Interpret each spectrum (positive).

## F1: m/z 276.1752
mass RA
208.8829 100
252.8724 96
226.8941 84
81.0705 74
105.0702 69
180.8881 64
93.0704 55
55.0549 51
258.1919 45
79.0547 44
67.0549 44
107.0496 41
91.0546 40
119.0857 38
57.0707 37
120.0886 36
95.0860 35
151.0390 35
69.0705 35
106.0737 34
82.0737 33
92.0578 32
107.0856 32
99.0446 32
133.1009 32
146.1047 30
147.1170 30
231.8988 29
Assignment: Best ion formula, uncertain: C20H22N+. This scan alone may not settle the call. tR 5.4 min.

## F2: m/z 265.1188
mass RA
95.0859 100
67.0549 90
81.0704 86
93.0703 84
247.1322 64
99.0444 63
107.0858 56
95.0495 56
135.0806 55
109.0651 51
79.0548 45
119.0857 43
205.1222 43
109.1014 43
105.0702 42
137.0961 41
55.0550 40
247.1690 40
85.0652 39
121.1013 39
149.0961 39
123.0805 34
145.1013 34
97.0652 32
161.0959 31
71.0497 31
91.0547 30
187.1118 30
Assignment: Best ion formula, uncertain: C13H17N2O4+. This scan alone may not settle the call. Confidence 0.83. tR 5.4 min.
Chance of each structure for C13H16N2O4 [M+H]+: Phenylacetylglutamine, NC(=O)CCC(NC(=O)Cc1ccccc1)C(=O)O: 17%; other: 83%
Peaks: 55.0550: C4H7+; 67.0549: C5H7+; 71.0497: C4H7O+; 79.0548: C6H7+; 81.0704: C6H9+; 85.0652: C5H9O+; 91.0547: C7H7+; 93.0703: C7H9+; 95.0495: C6H7O+; 95.0859: C7H11+; 97.0652: C6H9O+; 99.0444: C5H7O2+; 105.0702: C8H9+; 107.0858: C8H11+; 109.0651: C7H9O+; 109.1014: C8H13+; 119.0857: C9H11+; 123.0805: C8H11O+; 137.0961: C9H13O+; 145.1013: C11H13+; 149.0961: C10H13O+; 161.0959: C11H13O+

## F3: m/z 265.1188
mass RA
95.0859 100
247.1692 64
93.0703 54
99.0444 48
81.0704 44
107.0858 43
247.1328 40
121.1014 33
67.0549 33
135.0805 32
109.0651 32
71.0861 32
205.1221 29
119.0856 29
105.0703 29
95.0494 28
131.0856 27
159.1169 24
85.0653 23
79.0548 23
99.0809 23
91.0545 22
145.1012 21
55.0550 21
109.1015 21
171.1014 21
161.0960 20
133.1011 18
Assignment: Best ion formula, uncertain: C13H17N2O4+. This scan alone may not settle the call. Confidence 0.85. tR 6.0 min.
Chance of each structure for C13H16N2O4 [M+H]+: Phenylacetylglutamine, NC(=O)CCC(NC(=O)Cc1ccccc1)C(=O)O: 18%; other: 82%
Peaks: 55.0550: C4H7+; 67.0549: C5H7+; 71.0861: C5H11+; 79.0548: C6H7+; 81.0704: C6H9+; 85.0653: C5H9O+; 91.0545: C7H7+; 93.0703: C7H9+; 95.0494: C6H7O+; 95.0859: C7H11+; 99.0444: C5H7O2+; 99.0809: C6H11O+; 105.0703: C8H9+; 107.0858: C8H11+; 109.0651: C7H9O+; 109.1015: C8H13+; 119.0856: C9H11+; 131.0856: C10H11+; 133.1011: C10H13+; 145.1012: C11H13+; 159.1169: C12H15+; 161.0960: C11H13O+; 171.1014: C9H15O3+

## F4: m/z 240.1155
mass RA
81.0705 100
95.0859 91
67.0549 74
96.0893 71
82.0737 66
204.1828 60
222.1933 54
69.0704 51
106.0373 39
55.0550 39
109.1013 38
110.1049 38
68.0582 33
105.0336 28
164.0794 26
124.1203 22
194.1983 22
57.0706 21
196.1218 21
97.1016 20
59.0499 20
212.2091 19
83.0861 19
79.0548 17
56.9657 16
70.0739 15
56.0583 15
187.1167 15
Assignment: Low-mass fragments fit 109.1013 C8H13+, 97.1016 C7H13+, 95.0859 C7H11+, 83.0861 C6H11+, 81.0705 C6H9+, 79.0548 C6H7+, 69.0704 C5H9+, 67.0549 C5H7+, 59.0499 C3H7O+, 57.0706 C4H9+, 55.0550 C4H7+. Formula candidates: C13H19ClNO+, score 0.28. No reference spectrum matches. tR 6.1 min.

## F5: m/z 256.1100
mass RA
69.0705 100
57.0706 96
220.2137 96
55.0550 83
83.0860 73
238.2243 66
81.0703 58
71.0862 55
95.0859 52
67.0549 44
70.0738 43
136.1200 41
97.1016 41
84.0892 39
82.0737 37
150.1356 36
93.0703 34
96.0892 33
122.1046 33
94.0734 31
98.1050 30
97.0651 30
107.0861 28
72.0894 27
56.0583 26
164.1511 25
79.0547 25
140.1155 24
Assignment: Best ion formula, uncertain: C13H19ClNO2+. This scan alone may not settle the call. Confidence 0.72. tR 6.3 min.
Peaks: 55.0550: C4H7+; 57.0706: C4H9+; 67.0549: C5H7+; 69.0705: C5H9+; 71.0862: C5H11+; 79.0547: C6H7+; 81.0703: C6H9+; 83.0860: C6H11+; 93.0703: C7H9+; 95.0859: C7H11+; 97.0651: C6H9O+; 97.1016: C7H13+; 107.0861: C8H11+

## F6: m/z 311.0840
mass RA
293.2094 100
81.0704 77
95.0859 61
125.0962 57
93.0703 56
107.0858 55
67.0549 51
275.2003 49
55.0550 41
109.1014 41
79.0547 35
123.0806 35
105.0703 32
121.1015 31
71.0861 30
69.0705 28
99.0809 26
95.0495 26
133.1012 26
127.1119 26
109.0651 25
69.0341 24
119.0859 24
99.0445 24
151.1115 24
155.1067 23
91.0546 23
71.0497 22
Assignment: Low-mass fragments fit 119.0859 C9H11+, 109.1014 C8H13+, 107.0858 C8H11+, 105.0703 C8H9+, 95.0859 C7H11+, 93.0703 C7H9+, 91.0546 C7H7+, 81.0704 C6H9+, 79.0547 C6H7+, 71.0861 C5H11+, 71.0497 C4H7O+, 69.0705 C5H9+, 69.0341 C4H5O+, 67.0549 C5H7+, 55.0550 C4H7+. No formula scored well. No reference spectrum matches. tR 6.4 min.

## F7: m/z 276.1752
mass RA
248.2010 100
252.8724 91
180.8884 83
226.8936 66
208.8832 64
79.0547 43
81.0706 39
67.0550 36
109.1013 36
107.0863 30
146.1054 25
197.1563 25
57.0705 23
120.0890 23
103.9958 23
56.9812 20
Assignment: Best ion formula, uncertain: C20H22N+. This scan alone may not settle the call. tR 6.6 min.

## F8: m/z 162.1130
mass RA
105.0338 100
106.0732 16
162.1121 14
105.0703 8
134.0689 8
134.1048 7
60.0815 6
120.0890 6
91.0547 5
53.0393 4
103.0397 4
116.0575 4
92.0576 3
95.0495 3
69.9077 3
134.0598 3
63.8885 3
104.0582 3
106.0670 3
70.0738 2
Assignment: Composition C7H16NO3+; not identified further. This scan alone may not settle the call. Some main peaks are unassigned, so the spectrum may be mixed. tR 6.6 min.

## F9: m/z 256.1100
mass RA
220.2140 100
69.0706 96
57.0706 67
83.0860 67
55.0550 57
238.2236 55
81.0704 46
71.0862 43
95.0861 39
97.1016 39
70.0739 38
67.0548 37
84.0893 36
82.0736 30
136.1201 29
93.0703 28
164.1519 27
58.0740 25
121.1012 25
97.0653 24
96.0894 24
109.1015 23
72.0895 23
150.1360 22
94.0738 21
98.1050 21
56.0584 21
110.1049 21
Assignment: Best ion formula, uncertain: C13H19ClNO2+. This scan alone may not settle the call. Confidence 0.77. tR 6.7 min.
Peaks: 55.0550: C4H7+; 57.0706: C4H9+; 67.0548: C5H7+; 69.0706: C5H9+; 71.0862: C5H11+; 81.0704: C6H9+; 83.0860: C6H11+; 93.0703: C7H9+; 95.0861: C7H11+; 97.0653: C6H9O+; 97.1016: C7H13+; 109.1015: C8H13+

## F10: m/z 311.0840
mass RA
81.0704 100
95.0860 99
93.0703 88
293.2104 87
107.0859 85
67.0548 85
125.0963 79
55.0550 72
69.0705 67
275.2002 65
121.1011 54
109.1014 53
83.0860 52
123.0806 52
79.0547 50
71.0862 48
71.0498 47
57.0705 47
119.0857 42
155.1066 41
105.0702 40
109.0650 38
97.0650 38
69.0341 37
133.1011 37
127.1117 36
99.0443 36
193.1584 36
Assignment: Low-mass fragments fit 119.0857 C9H11+, 109.1014 C8H13+, 107.0859 C8H11+, 105.0702 C8H9+, 95.0860 C7H11+, 93.0703 C7H9+, 83.0860 C6H11+, 81.0704 C6H9+, 79.0547 C6H7+, 71.0862 C5H11+, 71.0498 C4H7O+, 69.0705 C5H9+, 69.0341 C4H5O+, 67.0548 C5H7+, 57.0705 C4H9+, 55.0550 C4H7+. Formula candidates: C18H16O3P+, score 0.40; C19H16ClO2+, score 0.36. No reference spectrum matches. tR 6.9 min.

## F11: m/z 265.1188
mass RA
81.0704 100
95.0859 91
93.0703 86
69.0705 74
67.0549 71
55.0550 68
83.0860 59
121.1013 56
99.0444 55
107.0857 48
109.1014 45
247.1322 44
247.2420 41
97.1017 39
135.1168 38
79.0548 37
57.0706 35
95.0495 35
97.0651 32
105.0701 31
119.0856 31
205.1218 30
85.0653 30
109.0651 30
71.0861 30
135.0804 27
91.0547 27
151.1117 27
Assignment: Composition C13H17N2O4+; not identified further. This scan alone may not settle the call. Confidence 0.93. tR 7.0 min.
Peaks: 55.0550: C4H7+; 57.0706: C4H9+; 67.0549: C5H7+; 69.0705: C5H9+; 71.0861: C5H11+; 79.0548: C6H7+; 81.0704: C6H9+; 83.0860: C6H11+; 85.0653: C5H9O+; 91.0547: C7H7+; 93.0703: C7H9+; 95.0495: C6H7O+; 95.0859: C7H11+; 97.0651: C6H9O+; 97.1017: C7H13+; 99.0444: C5H7O2+; 105.0701: C8H9+; 107.0857: C8H11+; 109.0651: C7H9O+; 109.1014: C8H13+; 119.0856: C9H11+; 135.1168: C10H15+; 151.1117: C10H15O+

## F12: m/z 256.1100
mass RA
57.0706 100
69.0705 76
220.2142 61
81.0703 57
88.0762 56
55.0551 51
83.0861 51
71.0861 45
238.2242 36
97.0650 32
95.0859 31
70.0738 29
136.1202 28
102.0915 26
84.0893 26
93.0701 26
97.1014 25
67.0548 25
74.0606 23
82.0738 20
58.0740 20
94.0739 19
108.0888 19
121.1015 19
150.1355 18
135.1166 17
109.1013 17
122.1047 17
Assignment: Likely formula C13H18ClNO2 ([M+H]+, ion C13H19ClNO2+). This scan alone may not settle the call. Confidence 0.71. tR 7.8 min.
Peaks: 55.0551: C4H7+; 57.0706: C4H9+; 67.0548: C5H7+; 69.0705: C5H9+; 71.0861: C5H11+; 74.0606: C3H8NO+; 81.0703: C6H9+; 83.0861: C6H11+; 88.0762: C4H10NO+; 93.0701: C7H9+; 95.0859: C7H11+; 97.0650: C6H9O+; 97.1014: C7H13+; 102.0915: C5H12NO+; 109.1013: C8H13+; 135.1166: C10H15+

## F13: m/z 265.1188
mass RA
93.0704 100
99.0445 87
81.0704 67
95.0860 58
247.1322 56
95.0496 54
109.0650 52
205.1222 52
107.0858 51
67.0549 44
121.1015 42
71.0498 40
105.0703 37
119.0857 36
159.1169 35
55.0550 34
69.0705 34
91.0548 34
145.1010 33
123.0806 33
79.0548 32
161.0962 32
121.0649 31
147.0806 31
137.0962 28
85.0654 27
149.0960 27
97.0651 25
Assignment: Likely Phenylacetylglutamine, NC(=O)CCC(NC(=O)Cc1ccccc1)C(=O)O (C13H16N2O4, [M+H]+). Likely class: Carboxylic acids and derivatives. This scan alone may not settle the call. Confidence 0.75. tR 8.3 min.
Chance of each structure for C13H16N2O4 [M+H]+: Phenylacetylglutamine, NC(=O)CCC(NC(=O)Cc1ccccc1)C(=O)O: 75%; other: 25%
Peaks: 55.0550: C4H7+; 67.0549: C5H7+; 69.0705: C5H9+; 71.0498: C4H7O+; 79.0548: C6H7+ from *c1ccccc1; 81.0704: C6H9+; 85.0654: C5H9O+; 91.0548: C7H7+ benzyl/tropylium; 93.0704: C7H9+ from *Cc1ccccc1; 95.0496: C6H7O+; 95.0860: C7H11+; 97.0651: C6H9O+; 99.0445: C5H7O2+; 105.0703: C8H9+; 107.0858: C8H11+; 109.0650: C7H9O+; 119.0857: C9H11+; 121.0649: C8H9O+ from *C(=O)Cc1ccccc1; 123.0806: C8H11O+; 137.0962: C9H13O+; 145.1010: C11H13+; 147.0806: C10H11O+; 149.0960: C10H13O+; 159.1169: C12H15+; 161.0962: C11H13O+

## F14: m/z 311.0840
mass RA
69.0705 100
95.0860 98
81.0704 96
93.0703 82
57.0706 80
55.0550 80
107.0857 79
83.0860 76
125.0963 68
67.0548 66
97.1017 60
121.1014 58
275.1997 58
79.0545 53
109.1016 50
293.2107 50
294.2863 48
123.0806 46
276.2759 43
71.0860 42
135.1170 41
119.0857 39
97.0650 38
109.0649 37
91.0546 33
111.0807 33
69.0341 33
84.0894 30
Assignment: Low-mass fragments fit 119.0857 C9H11+, 109.1016 C8H13+, 107.0857 C8H11+, 97.1017 C7H13+, 95.0860 C7H11+, 93.0703 C7H9+, 91.0546 C7H7+, 83.0860 C6H11+, 81.0704 C6H9+, 79.0545 C6H7+, 71.0860 C5H11+, 69.0705 C5H9+, 69.0341 C4H5O+, 67.0548 C5H7+, 57.0706 C4H9+, 55.0550 C4H7+. Formula candidates: C18H16O3P+, score 0.37; C19H16ClO2+, score 0.36. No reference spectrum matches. tR 8.5 min.

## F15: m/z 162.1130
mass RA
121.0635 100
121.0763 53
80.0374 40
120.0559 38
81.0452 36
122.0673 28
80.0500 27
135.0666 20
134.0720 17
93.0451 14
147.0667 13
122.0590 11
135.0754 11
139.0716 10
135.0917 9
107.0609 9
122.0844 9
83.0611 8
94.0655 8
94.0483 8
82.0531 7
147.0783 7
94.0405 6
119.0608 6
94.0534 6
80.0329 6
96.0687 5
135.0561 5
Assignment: Composition C7H16NO3+; not identified further. This scan alone may not settle the call. Some main peaks are unassigned, so the spectrum may be mixed. tR 9.6 min.

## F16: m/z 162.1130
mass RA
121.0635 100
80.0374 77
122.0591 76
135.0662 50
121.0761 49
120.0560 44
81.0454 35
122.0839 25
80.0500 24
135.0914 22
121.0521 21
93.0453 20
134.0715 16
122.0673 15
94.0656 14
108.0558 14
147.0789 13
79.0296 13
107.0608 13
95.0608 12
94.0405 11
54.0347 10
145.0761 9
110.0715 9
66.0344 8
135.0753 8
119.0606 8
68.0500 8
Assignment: Composition C7H16NO3+; not identified further. This scan alone may not settle the call. Some main peaks are unassigned, so the spectrum may be mixed. tR 11.1 min.

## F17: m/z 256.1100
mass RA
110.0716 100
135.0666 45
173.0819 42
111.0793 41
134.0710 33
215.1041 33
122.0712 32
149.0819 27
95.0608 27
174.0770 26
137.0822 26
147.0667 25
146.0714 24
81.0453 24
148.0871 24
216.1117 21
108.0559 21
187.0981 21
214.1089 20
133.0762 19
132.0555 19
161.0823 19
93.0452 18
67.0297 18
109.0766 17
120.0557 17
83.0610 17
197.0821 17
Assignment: Low-mass fragments fit 133.0762 C8H9N2+, 109.0766 C6H9N2+, 95.0608 C5H7N2+, 83.0610 C4H7N2+, 81.0453 C4H5N2+, 67.0297 C3H3N2+. No formula scored well. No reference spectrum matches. tR 11.2 min.

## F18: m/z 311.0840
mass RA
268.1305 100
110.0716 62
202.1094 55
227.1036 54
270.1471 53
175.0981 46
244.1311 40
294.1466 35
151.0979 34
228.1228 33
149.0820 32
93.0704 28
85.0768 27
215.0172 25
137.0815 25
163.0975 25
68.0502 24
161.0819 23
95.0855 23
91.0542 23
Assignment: Low-mass fragments fit 95.0855 C7H11+, 93.0704 C7H9+, 91.0542 C7H7+, 85.0768 C4H9N2+, 68.0502 C4H6N+. No formula scored well. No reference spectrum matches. tR 11.2 min.

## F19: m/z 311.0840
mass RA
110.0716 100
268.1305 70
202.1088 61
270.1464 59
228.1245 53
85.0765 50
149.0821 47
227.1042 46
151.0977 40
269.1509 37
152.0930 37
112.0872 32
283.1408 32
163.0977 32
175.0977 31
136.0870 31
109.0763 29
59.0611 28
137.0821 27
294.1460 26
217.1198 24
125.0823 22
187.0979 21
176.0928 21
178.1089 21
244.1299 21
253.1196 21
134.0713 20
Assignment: Low-mass fragments fit 109.0763 C6H9N2+, 85.0765 C4H9N2+, 59.0611 C2H7N2+. No formula scored well. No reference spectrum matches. tR 12.1 min.

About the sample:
Source given for the study: chemicals
Acquired on: Q Exactive Plus
Preparation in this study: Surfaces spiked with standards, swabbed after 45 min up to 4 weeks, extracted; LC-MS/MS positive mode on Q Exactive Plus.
Setting: Metal surface
Dose: 0.0001 uM
Material: hydroxybupropion
Time: 20160 min
Study: Swabbing Project Massive Documents data
